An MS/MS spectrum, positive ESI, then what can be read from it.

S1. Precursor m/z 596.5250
{"mz": [83.0857, 95.0857, 97.1013, 292.2643, 306.2789, 310.2740, 324.2902, 342.3030, 560.5035, 578.5139], "intensity": [0.138, 0.128, 0.142, 0.219, 0.159, 0.369, 1.000, 0.326, 0.315, 0.676], "annotation": ["C6H11+", "C7H11+", "C7H13+", "C19H34NO+", "C20H36NO+", "C19H36NO2+", "C20H38NO2+", "", "C36H66NO3+ loss of 2 H2O", "C36H68NO4+ loss of H2O"]}
ID: Likely the lipid Cer 36:2;O4 (C36H69NO5, [M+H]+). (p = 0.82). RT 637 s.

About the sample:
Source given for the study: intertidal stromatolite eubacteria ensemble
Acquired on: Q Exactive
Preparation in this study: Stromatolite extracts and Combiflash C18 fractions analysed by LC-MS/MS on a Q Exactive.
Setting: intertidal pool
Study: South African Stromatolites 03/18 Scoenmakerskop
